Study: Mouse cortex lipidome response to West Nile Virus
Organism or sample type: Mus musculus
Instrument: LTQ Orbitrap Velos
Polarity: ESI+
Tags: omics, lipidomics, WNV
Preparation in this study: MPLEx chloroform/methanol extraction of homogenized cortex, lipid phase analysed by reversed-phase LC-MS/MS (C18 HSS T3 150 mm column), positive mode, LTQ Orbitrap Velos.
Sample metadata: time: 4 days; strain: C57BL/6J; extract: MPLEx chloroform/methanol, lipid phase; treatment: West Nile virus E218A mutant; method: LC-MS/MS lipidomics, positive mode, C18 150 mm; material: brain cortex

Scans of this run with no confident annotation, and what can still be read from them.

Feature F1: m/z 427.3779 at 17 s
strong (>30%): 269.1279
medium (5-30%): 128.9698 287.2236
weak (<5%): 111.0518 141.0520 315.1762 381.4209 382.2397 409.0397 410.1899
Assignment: Ion formula C26H51O4+; adduct and structure open. This scan alone may not settle the call. Much of the strong signal is not assigned to this ion.

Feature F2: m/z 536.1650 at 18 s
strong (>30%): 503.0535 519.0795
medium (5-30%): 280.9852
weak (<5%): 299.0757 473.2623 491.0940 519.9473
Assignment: Reads as siloxane background ion. This scan alone may not settle the call. Confidence 0.93.

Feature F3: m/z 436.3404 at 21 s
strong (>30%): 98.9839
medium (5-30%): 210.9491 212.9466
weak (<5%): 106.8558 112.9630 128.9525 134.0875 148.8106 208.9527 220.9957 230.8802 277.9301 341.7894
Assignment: Tentative composition C26H46NO4+. This scan alone may not settle the call. Much of the strong signal is not assigned to this ion.

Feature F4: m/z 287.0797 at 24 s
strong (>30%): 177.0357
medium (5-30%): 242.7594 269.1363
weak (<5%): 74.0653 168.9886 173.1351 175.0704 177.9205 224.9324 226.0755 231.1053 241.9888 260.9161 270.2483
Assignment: Tentative composition C10H15N4O4S+. This scan alone may not settle the call. Confidence 0.69.

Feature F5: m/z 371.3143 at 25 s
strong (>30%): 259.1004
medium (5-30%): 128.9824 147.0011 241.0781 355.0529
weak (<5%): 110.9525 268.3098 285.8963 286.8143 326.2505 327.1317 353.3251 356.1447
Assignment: Ion formula C22H43O4+; adduct and structure open. This scan alone may not settle the call. Much of the strong signal is not assigned to this ion.

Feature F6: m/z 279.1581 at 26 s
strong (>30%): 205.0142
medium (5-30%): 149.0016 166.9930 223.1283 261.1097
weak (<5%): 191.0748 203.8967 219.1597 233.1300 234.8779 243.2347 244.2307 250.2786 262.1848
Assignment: Ion formula C16H23O4+; adduct and structure open. This scan alone may not settle the call. Much of the strong signal is not assigned to this ion.

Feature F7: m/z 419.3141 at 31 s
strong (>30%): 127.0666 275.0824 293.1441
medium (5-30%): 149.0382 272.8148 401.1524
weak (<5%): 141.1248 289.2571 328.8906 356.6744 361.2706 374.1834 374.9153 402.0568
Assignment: Tentative composition C26H43O4+. This scan alone may not settle the call. Much of the strong signal is not assigned to this ion.

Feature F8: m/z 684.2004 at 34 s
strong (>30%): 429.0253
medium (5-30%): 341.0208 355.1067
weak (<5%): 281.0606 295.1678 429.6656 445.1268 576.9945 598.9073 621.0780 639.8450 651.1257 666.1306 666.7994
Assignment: Reads as siloxane background ion. This scan alone may not settle the call. Confidence 0.93.

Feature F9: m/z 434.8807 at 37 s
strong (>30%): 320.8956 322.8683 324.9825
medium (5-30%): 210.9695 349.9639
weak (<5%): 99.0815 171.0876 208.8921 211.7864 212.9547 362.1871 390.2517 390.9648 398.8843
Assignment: Reads as inorganic or metal-containing ion. Confidence 0.65.

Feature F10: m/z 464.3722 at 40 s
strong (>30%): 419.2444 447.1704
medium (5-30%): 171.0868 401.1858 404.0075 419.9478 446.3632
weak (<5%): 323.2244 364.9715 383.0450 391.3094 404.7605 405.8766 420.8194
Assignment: Losses from the precursor: H2O to 446.3632. Tentative composition C28H50NO4+. Much of the strong signal is not assigned to this ion.

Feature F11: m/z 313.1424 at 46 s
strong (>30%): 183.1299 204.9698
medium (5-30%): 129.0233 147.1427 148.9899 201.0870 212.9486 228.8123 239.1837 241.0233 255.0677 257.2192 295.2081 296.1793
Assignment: Tentative composition C19H21O4+. This scan alone may not settle the call. Much of the strong signal is not assigned to this ion.

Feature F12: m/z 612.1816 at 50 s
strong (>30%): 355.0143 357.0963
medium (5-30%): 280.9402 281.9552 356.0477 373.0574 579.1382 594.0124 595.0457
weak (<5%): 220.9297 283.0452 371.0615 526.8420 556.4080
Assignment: Reads as siloxane background ion. This scan alone may not settle the call. Confidence 0.86.

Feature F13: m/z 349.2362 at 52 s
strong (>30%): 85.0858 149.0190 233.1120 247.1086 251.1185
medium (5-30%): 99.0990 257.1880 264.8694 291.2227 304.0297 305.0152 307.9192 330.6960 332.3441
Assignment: Tentative composition C21H33O4+. This scan alone may not settle the call. Much of the strong signal is not assigned to this ion.

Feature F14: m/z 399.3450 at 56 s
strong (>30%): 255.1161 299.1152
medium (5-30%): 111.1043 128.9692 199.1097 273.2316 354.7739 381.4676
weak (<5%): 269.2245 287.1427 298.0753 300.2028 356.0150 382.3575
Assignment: Ion formula C24H47O4+; adduct and structure open. This scan alone may not settle the call. Much of the strong signal is not assigned to this ion.

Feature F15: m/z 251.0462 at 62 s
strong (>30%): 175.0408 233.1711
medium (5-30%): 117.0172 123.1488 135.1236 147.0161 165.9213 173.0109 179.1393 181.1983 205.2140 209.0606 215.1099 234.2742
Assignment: Reads as inorganic or metal-containing ion. This scan alone may not settle the call. Confidence 0.78.

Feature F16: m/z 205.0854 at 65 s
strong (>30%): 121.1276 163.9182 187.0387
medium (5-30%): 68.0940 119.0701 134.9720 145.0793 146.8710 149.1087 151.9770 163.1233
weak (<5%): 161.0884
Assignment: Reads as inorganic or metal-containing ion. This scan alone may not settle the call. Confidence 0.78.

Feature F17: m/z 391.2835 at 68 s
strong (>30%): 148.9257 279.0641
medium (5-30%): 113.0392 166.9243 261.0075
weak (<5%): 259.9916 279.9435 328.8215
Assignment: Tentative composition C24H39O4+. This scan alone may not settle the call. Much of the strong signal is not assigned to this ion.

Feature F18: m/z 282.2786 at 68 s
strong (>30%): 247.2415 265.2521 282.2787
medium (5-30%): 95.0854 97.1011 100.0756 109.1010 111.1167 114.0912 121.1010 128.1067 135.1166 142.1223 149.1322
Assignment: Losses from the precursor: NH3 to 265.2521, H2O + NH3 to 247.2415. Fragment formulas: 265.2521 C18H33O+, 247.2415 C18H31+. Tentatively the lipid FA 18:1 amide (C18H35NO, [M+H]+). Confidence 0.50.

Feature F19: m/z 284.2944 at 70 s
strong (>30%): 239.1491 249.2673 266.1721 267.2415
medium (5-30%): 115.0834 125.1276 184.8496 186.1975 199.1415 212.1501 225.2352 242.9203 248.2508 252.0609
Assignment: Tentative composition C18H38NO+. This scan alone may not settle the call. Much of the strong signal is not assigned to this ion.

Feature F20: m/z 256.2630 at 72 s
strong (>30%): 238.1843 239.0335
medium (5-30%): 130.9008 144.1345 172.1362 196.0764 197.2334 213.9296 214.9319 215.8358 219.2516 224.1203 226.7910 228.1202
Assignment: Tentative composition C16H34NO+. This scan alone may not settle the call. Much of the strong signal is not assigned to this ion.

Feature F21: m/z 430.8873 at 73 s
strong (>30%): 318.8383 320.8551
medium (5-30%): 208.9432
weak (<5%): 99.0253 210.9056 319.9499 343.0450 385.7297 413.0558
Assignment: Reads as inorganic or metal-containing ion. This scan alone may not settle the call. Confidence 0.78.

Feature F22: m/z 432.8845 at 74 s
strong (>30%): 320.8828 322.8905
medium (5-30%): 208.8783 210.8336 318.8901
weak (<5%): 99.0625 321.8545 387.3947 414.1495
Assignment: Reads as inorganic or metal-containing ion. Confidence 0.65.

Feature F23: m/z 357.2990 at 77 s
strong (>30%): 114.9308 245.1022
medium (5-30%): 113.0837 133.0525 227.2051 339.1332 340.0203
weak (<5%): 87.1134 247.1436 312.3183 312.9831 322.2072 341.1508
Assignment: Ion formula C21H41O4+; adduct and structure open. This scan alone may not settle the call. Much of the strong signal is not assigned to this ion.

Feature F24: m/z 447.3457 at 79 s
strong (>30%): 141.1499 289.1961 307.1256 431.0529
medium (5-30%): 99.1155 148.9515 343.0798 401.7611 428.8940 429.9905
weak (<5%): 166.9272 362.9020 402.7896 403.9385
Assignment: Tentative composition C28H47O4+. This scan alone may not settle the call. Much of the strong signal is not assigned to this ion.

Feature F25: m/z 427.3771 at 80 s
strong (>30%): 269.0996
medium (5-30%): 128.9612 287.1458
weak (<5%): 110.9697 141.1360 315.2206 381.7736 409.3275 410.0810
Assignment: Ion formula C26H51O4+; adduct and structure open. This scan alone may not settle the call. Much of the strong signal is not assigned to this ion.

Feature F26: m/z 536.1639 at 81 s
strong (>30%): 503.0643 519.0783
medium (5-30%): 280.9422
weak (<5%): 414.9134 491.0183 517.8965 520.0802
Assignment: Reads as siloxane background ion. This scan alone may not settle the call. Confidence 0.93.

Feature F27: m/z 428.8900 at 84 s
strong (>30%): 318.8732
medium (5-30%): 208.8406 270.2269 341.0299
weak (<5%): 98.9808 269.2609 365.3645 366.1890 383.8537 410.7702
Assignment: Ion formula C9H16Cl6O4P+; adduct and structure open. This scan alone may not settle the call.

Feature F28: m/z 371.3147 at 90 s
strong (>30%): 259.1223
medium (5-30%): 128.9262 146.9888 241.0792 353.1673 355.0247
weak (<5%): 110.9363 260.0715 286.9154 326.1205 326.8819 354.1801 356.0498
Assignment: Tentative composition C22H43O4+. This scan alone may not settle the call. Much of the strong signal is not assigned to this ion.

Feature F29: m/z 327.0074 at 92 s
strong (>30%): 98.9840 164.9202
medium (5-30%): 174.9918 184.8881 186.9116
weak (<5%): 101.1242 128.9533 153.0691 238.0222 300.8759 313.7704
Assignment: Tentative composition C9H19Cl3O4P+. Class: Organic phosphoric acids and derivatives. Confidence 0.57.
Chance of each structure for C9H18Cl3O4P [M+H]+: Tris(1-chloro-2-propyl)phosphate, CC(CCl)OP(=O)(OC(C)CCl)OC(C)CCl: 0.20; other: 0.80
